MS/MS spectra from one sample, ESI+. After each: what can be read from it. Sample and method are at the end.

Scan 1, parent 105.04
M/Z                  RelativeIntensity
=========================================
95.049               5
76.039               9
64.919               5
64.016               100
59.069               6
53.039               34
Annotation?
No confident formula. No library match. tR 19.3 min.

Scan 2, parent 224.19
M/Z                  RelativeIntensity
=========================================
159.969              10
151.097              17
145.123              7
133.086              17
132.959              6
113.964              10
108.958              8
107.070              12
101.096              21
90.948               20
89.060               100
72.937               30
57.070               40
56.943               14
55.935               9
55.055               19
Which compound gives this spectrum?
No confident formula. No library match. tR 19.3 min.

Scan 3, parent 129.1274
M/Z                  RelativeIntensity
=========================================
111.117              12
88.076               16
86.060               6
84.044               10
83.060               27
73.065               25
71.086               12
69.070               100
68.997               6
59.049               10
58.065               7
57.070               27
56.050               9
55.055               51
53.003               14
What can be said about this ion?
Fragments with one fitting formula: 111.117 C8H15+, 73.065 C4H9O+, 71.086 C5H11+, 69.070 C5H9+, 59.049 C3H7O+, 58.065 C3H8N+, 57.070 C4H9+, 56.050 C3H6N+, 55.055 C4H7+. No confident formula. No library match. tR 19.4 min.

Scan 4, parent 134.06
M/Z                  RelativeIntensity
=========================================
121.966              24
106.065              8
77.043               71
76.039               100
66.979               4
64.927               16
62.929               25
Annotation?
Fragments with one fitting formula: 106.065 C7H8N+. No confident formula. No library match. tR 19.4 min.

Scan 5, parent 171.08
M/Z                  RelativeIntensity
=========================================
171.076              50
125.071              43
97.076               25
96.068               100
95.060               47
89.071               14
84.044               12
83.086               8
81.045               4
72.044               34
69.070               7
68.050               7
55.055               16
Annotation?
Fragments with one fitting formula: 83.086 C6H11+, 69.070 C5H9+, 55.055 C4H7+. No confident formula. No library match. tR 19.5 min.

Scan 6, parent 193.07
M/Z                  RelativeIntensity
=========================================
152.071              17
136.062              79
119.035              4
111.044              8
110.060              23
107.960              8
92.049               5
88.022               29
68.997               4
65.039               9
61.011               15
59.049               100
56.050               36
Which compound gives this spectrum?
Fragments with one fitting formula: 136.062 C5H6N5+, 110.060 C6H8NO+, 92.049 C6H6N+, 65.039 C5H5+, 59.049 C3H7O+, 56.050 C3H6N+. No confident formula. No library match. tR 19.6 min.

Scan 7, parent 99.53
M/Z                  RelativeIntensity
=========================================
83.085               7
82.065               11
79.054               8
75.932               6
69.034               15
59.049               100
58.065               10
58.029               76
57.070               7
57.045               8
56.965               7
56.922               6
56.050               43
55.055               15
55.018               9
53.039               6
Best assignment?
No confident formula. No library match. tR 19.6 min.

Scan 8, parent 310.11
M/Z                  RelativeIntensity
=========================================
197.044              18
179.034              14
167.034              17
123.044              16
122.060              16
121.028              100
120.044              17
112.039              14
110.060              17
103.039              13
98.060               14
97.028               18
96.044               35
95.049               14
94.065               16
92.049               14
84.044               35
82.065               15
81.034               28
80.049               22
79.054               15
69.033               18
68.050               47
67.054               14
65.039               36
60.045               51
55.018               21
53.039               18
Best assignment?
Fragments with one fitting formula: 123.044 C7H7O2+, 122.060 C7H8NO+, 112.039 C5H6NO2+, 110.060 C6H8NO+, 103.039 C4H7O3+, 98.060 C5H8NO+, 97.028 C5H5O2+, 96.044 C5H6NO+, 95.049 C6H7O+, 94.065 C6H8N+, 92.049 C6H6N+, 84.044 C4H6NO+, 82.065 C5H8N+, 81.034 C5H5O+, 80.049 C5H6N+, 79.054 C6H7+, 69.033 C4H5O+, 68.050 C4H6N+, 67.054 C5H7+, 65.039 C5H5+, 60.045 C2H6NO+, 55.018 C3H3O+, 53.039 C4H5+. No confident formula. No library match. tR 19.7 min.

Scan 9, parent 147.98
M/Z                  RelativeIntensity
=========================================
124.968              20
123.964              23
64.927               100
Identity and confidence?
Reads as inorganic or metal-containing ion. tR 19.7 min.

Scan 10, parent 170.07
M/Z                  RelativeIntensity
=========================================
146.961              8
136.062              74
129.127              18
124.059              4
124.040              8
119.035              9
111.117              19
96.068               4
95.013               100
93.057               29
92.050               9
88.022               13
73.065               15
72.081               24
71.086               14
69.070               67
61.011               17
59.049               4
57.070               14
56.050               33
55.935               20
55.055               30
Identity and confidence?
Fragments with one fitting formula: 124.040 C6H6NO2+, 95.013 C5H3O2+, 92.050 C6H6N+. No confident formula. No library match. tR 19.8 min.

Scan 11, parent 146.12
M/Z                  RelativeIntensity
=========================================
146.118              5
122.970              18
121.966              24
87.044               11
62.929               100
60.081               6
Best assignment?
No confident formula. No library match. tR 19.8 min.

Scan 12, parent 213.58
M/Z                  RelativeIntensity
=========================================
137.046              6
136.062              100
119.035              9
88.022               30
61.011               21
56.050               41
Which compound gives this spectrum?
No confident formula. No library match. tR 19.8 min.

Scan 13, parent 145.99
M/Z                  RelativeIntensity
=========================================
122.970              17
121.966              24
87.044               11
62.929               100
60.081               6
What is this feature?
Reads as inorganic or metal-containing ion. tR 19.8 min.

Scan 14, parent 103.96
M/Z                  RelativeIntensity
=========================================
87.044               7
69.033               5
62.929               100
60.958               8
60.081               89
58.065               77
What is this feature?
No confident formula. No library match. tR 19.9 min.

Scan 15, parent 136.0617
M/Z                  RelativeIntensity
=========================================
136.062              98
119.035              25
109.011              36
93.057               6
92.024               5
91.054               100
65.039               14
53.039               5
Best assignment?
Fragments with one fitting formula: 119.035 C5H3N4+, 92.024 C4H2N3+, 91.054 C7H7+, 65.039 C5H5+. No confident formula. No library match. tR 19.9 min.

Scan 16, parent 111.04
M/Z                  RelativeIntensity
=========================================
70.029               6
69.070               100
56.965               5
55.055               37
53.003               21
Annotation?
No confident formula. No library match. tR 19.9 min.

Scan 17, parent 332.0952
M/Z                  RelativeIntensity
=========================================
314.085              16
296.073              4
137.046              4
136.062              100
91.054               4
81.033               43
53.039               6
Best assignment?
Fragments with one fitting formula: 136.062 C5H6N5+, 81.033 C5H5O+, 53.039 C4H5+. No confident formula. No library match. tR 20.0 min.

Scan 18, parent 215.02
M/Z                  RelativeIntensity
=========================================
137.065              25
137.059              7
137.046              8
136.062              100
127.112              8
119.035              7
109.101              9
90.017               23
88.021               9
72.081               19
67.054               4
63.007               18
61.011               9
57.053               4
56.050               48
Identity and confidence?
Fragments with one fitting formula: 137.046 C5H5N4O+, 136.062 C5H6N5+, 56.050 C3H6N+. No confident formula. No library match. tR 20.0 min.

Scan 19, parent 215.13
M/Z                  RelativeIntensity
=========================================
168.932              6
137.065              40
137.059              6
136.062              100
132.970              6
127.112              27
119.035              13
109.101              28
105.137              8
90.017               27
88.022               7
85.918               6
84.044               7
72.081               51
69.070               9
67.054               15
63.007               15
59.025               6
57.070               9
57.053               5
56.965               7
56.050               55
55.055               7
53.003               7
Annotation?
Fragments with one fitting formula: 119.035 C5H3N4+, 109.101 C8H13+, 72.081 C4H10N+, 69.070 C5H9+, 67.054 C5H7+, 57.070 C4H9+, 56.050 C3H6N+, 55.055 C4H7+. No confident formula. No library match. tR 20.0 min.

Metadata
Acquired on: Q Exactive
Study design: Reference metabolite standards were measured by pHILIC and HILIC LC-MS and MS/MS for metabolite identification. Standards were split into three mixtures to limit solubility, co-elution and isomer problems.
This injection: method: MS/MS fragmentation, positive mode; run type: standard; material: metabolite standard mixture 2 (amino acids, organic acids, sugars, lactones, carnitine, choline)
Data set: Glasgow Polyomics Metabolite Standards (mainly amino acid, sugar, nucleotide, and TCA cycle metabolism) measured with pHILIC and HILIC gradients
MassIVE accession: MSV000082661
